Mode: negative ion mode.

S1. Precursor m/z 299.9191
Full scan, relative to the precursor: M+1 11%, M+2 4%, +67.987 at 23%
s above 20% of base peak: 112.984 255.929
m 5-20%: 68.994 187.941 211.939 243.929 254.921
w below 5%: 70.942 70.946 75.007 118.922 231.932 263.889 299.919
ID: Reads as inorganic or metal-containing ion. Confidence 0.80. Retention 1774 s. Energy setting: 21.5.

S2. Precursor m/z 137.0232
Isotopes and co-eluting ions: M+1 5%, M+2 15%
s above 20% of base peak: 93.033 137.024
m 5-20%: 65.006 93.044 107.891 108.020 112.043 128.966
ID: Losses from the precursor: CO2 to 93.033. Retention 1774 s. Energy setting: 21.5.

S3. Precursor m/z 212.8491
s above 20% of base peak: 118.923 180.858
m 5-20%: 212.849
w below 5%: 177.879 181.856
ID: Reads as inorganic or metal-containing ion. Confidence 0.80. Retention 1775 s. Energy setting: 21.5.

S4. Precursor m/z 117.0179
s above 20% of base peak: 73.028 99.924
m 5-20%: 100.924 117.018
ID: Reads as inorganic or metal-containing ion. Confidence 0.80. The spectrum may be mixed. Retention 1776 s. Energy setting: 21.5.

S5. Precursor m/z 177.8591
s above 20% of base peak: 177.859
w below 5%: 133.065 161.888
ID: Reads as inorganic or metal-containing ion. A better scan would help confirm this. Confidence 0.78. Retention 1776 s. Energy setting: 21.5.

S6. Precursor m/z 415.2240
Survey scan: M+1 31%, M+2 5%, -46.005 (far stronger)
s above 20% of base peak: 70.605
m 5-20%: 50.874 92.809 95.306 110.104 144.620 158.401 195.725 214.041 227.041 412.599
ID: Tentative composition C23H31N2O5-. Some main peaks are unassigned, so the spectrum may be mixed. Retention 1777 s. Energy setting: 21.5.

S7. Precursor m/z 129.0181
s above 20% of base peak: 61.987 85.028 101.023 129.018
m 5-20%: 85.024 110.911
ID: Losses from the precursor: CO2 to 85.028. The spectrum may be mixed. Retention 1777 s. Energy setting: 21.5.

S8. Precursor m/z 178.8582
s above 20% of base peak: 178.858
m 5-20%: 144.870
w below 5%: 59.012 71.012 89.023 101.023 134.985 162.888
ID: Reads as inorganic or metal-containing ion. A better scan would help confirm this. Confidence 0.78. The spectrum may be mixed. Retention 1778 s. Energy setting: 21.5.

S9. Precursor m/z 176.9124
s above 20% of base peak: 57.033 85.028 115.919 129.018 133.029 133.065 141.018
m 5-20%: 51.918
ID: Reads as inorganic or metal-containing ion. A better scan would help confirm this. Confidence 0.78. The spectrum may be mixed. Retention 1778 s. Energy setting: 21.5.

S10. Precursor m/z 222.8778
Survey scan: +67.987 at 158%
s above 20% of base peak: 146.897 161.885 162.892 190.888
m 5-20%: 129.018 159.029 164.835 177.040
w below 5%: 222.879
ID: Reads as inorganic or metal-containing ion. Confidence 0.80. Retention 1779 s. Energy setting: 21.5.

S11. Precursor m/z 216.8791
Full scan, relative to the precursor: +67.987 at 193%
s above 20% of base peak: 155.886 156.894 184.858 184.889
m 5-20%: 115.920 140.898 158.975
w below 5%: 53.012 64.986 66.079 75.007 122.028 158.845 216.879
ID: Reads as inorganic or metal-containing ion. Confidence 0.80. Retention 1779 s. Energy setting: 21.5.

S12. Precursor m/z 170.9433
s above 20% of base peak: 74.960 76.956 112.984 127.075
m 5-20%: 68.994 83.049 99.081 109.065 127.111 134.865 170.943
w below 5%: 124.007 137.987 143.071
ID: Reads as inorganic or metal-containing ion. Confidence 0.80. The spectrum may be mixed. Retention 1779 s. Energy setting: 21.5.

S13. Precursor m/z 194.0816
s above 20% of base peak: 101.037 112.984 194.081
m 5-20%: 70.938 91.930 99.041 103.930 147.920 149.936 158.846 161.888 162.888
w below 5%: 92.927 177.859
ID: Reads as inorganic or metal-containing ion. A better scan would help confirm this. Confidence 0.78. The spectrum may be mixed. Retention 1780 s. Energy setting: 21.5.

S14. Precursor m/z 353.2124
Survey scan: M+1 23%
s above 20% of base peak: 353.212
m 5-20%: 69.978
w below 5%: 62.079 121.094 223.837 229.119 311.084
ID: Tentative composition C23H29O3-. A better scan would help confirm this. Retention 1781 s. Energy setting: 21.5.

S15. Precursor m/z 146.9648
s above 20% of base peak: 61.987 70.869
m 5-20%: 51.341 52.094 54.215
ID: Reads as inorganic or metal-containing ion. A better scan would help confirm this. Confidence 0.78. The spectrum may be mixed. Retention 1781 s. Energy setting: 21.5.

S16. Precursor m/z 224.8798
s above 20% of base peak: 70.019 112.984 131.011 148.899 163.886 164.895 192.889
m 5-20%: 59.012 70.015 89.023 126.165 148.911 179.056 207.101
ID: Reads as inorganic or metal-containing ion. Confidence 0.80. The spectrum may be mixed. Retention 1781 s. Energy setting: 21.5.

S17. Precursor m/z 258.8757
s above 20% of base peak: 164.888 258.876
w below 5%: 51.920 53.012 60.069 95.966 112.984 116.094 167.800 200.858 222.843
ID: Reads as inorganic or metal-containing ion. Confidence 0.80. Retention 1781 s. Energy setting: 21.5.

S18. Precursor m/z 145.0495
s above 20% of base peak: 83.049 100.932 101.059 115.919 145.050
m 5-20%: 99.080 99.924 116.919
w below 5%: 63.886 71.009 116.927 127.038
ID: Reads as inorganic or metal-containing ion. A better scan would help confirm this. Confidence 0.78. The spectrum may be mixed. Retention 1782 s. Energy setting: 21.5.

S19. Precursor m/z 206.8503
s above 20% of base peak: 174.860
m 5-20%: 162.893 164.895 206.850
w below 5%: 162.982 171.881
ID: Reads as inorganic or metal-containing ion. Confidence 0.80. The spectrum may be mixed. Retention 1782 s. Energy setting: 21.5.

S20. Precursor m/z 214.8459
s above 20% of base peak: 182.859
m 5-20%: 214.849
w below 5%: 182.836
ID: Reads as inorganic or metal-containing ion. Confidence 0.80. The spectrum may be mixed. Retention 1782 s. Energy setting: 21.5.

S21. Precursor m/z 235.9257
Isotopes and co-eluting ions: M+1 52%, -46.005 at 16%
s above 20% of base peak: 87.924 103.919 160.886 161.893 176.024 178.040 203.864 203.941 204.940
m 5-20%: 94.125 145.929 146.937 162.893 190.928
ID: Reads as inorganic or metal-containing ion. Confidence 0.80. Retention 1782 s. Energy setting: 21.5.

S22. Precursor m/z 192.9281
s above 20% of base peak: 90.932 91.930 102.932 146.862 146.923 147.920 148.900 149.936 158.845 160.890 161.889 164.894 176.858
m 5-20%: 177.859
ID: Reads as inorganic or metal-containing ion. Confidence 0.80. The spectrum may be mixed. Retention 1782 s. Energy setting: 21.5.

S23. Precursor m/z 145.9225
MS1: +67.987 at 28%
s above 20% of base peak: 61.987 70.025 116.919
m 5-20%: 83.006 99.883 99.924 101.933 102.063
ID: Reads as inorganic or metal-containing ion. A better scan would help confirm this. Confidence 0.78. Retention 1782 s. Energy setting: 21.5.

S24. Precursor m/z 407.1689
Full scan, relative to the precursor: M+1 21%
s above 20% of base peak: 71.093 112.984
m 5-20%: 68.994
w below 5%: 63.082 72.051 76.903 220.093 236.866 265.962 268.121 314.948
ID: The ion is C19H26F3O6-. Another ion of the same compound would help confirm this. Retention 1783 s. Energy setting: 21.5.

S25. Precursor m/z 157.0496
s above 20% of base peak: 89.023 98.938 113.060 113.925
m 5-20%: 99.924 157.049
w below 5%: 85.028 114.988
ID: Reads as inorganic or metal-containing ion. A better scan would help confirm this. Confidence 0.78. The spectrum may be mixed. Retention 1783 s. Energy setting: 21.5.

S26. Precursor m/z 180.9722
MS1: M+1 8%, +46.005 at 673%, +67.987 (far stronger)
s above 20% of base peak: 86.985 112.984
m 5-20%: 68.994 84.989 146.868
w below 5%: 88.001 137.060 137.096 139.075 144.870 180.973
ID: Reads as inorganic or metal-containing ion. Confidence 0.80. Retention 1783 s. Energy setting: 21.5.

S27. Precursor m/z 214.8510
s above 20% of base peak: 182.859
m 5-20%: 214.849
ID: Reads as inorganic or metal-containing ion. A better scan would help confirm this. Confidence 0.78. The spectrum may be mixed. Retention 1784 s. Energy setting: 21.5.

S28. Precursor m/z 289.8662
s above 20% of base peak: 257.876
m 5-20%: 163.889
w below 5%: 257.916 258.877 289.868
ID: Reads as inorganic or metal-containing ion. A better scan would help confirm this. Confidence 0.78. Retention 1784 s. Energy setting: 21.5.

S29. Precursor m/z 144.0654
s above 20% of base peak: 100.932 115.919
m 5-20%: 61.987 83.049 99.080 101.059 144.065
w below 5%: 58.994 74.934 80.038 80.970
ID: Reads as inorganic or metal-containing ion. Confidence 0.80. The spectrum may be mixed. Retention 1784 s. Energy setting: 21.5.

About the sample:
Sample origin: Solanum lycopersicum
MS platform: Thermo Q Exactive Plus Orbitrap
Treatment: hypoxia (48 h waterlogging)
Strain: Moneymaker
Method: C30 reversed phase, negative mode
Extract: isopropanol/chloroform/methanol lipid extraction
Material: roots
This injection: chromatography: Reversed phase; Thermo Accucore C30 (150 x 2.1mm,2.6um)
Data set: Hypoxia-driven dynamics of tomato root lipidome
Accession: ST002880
